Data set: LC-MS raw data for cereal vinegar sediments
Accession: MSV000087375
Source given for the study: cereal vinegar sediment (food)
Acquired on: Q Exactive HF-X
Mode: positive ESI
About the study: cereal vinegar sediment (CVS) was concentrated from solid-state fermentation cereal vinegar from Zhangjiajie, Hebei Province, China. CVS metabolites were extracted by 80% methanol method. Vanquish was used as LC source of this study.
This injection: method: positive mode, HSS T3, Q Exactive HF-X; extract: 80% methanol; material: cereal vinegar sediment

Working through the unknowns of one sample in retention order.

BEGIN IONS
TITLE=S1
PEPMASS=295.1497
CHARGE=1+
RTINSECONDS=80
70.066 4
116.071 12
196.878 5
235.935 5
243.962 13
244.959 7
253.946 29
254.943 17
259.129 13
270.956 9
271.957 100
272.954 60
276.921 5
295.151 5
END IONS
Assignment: Tentative composition C11H23N2O7+. The call may need more than this one scan. Some main peaks are unassigned, so the spectrum may be mixed.

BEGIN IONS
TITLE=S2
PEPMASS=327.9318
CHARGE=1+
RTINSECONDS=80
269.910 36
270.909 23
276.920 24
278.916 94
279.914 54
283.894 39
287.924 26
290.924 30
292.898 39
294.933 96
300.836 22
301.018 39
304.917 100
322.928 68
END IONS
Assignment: Reads as inorganic or metal-containing ion.

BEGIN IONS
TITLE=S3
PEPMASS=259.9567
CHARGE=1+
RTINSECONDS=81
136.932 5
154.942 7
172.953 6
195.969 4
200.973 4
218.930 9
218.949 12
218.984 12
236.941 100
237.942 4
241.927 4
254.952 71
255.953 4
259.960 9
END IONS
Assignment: Reads as inorganic or metal-containing ion.

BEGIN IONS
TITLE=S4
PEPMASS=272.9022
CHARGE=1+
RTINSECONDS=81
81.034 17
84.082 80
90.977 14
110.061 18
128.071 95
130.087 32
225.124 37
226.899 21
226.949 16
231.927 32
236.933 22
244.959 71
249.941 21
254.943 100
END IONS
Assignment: No annotation.

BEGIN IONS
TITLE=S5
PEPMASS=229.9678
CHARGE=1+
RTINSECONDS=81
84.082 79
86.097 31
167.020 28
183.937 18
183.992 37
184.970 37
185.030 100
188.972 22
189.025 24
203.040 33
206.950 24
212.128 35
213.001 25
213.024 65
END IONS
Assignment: Not annotated.

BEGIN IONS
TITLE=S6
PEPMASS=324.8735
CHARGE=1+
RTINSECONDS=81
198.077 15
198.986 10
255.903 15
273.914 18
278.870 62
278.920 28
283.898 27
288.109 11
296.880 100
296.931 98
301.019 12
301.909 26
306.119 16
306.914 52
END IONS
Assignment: Neutral losses: CO to 296.880, CH2O2 to 278.870.

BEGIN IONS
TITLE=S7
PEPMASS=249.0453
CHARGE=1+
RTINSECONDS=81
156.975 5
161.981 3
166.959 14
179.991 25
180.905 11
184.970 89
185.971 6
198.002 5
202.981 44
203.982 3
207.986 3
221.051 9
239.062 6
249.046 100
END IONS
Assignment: Reads as inorganic or metal-containing ion.

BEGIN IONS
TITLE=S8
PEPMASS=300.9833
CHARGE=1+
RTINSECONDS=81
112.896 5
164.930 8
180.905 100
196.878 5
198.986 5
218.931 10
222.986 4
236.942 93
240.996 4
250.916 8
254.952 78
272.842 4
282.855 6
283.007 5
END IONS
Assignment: Reads as inorganic or metal-containing ion.

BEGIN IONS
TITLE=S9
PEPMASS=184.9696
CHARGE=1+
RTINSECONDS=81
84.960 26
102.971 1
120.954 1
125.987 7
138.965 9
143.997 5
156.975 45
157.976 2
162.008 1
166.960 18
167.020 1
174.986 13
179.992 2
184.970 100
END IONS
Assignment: Reads as inorganic or metal-containing ion.

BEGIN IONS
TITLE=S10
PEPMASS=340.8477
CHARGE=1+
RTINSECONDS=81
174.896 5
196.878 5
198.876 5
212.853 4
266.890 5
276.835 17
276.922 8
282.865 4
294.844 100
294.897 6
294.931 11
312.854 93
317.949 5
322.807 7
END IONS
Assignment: Reads as inorganic or metal-containing ion.

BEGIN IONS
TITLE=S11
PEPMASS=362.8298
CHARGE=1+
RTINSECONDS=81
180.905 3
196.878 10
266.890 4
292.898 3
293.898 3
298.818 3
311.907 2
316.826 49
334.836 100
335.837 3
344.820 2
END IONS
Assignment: Reads as inorganic or metal-containing ion.

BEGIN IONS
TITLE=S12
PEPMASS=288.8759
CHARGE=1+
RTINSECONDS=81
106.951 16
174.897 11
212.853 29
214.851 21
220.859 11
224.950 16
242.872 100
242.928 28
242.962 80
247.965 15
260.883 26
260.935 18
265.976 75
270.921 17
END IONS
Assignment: Reads as inorganic or metal-containing ion.

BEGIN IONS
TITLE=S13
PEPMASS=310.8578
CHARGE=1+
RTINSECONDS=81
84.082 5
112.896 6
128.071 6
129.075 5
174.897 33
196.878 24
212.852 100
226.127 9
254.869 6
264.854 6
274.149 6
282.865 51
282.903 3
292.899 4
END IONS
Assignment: Reads as inorganic or metal-containing ion.

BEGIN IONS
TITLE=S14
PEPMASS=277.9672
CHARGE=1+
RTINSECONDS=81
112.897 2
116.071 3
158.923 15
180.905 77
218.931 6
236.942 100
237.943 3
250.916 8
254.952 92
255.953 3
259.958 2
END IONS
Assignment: Reads as inorganic or metal-containing ion.

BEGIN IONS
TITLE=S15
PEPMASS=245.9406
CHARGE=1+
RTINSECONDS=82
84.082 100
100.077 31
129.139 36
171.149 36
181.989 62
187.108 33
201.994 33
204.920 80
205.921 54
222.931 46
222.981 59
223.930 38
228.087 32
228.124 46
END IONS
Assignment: Not annotated.

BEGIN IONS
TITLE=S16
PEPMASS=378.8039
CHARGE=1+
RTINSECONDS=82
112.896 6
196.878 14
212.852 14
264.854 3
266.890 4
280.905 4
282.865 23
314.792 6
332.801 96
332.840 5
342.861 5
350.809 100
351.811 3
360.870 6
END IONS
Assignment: Reads as inorganic or metal-containing ion.

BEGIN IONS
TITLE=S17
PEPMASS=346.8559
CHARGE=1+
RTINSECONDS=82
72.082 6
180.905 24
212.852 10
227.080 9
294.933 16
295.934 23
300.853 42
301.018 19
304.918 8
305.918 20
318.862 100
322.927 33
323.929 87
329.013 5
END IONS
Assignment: Reads as inorganic or metal-containing ion.

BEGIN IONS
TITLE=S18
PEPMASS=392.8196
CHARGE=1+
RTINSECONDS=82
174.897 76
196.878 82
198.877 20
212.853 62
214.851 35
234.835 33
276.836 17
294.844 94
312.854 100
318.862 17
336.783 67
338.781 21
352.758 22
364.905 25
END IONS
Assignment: Reads as inorganic or metal-containing ion.

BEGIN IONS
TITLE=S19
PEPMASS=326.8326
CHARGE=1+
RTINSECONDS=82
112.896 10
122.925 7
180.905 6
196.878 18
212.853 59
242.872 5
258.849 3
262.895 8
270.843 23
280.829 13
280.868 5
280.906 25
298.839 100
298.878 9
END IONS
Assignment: Reads as inorganic or metal-containing ion.

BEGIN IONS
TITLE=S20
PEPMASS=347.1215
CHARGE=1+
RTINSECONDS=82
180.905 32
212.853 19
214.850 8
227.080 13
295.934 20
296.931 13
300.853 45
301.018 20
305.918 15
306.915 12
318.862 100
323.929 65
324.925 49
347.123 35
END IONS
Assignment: Tentative composition C12H24KN2O7+. Another ion of the same compound would help confirm this. Some main peaks are unassigned, so the spectrum may be mixed.

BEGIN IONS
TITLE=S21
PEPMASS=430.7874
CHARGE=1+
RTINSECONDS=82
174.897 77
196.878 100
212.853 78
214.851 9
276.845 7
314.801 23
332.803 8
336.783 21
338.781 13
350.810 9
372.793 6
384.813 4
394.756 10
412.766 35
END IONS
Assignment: Reads as inorganic or metal-containing ion.

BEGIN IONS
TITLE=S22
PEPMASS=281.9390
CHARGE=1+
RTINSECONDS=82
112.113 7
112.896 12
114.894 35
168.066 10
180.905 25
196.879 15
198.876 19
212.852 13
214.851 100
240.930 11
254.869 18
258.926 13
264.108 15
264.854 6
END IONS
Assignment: Reads as inorganic or metal-containing ion.

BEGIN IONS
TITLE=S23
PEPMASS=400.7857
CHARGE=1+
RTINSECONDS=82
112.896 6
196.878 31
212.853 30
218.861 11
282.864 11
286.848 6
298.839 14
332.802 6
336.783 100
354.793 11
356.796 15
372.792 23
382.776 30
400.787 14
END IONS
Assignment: Reads as inorganic or metal-containing ion.

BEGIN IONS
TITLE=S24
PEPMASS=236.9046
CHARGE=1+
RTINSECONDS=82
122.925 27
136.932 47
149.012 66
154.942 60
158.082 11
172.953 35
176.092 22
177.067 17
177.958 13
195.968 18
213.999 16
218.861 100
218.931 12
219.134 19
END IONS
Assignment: Unassigned.

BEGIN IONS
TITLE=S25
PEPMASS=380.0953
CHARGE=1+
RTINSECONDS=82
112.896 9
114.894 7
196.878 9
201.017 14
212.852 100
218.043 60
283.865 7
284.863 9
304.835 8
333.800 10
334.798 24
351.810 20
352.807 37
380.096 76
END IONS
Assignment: Tentative composition C12H23KNO10+. Another ion of the same compound would help confirm this. Some main peaks are unassigned, so the spectrum may be mixed.

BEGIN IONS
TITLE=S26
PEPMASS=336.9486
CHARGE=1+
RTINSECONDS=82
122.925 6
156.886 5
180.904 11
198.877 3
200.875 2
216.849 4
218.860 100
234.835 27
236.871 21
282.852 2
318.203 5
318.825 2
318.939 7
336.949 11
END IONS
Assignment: Reads as inorganic or metal-containing ion.

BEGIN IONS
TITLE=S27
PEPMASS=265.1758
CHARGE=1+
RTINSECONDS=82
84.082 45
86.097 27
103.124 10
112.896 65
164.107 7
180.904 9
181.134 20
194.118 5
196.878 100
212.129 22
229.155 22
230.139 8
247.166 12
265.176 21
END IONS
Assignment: Tentative composition C11H25N2O5+.

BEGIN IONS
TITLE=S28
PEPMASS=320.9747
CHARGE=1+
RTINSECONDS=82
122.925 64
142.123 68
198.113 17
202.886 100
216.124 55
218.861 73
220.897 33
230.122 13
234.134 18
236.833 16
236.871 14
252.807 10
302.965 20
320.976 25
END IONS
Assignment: Reads as inorganic or metal-containing ion.

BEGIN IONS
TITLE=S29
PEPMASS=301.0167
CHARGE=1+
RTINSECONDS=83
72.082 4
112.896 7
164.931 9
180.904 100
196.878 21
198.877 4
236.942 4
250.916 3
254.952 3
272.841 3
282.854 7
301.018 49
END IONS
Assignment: Reads as inorganic or metal-containing ion.
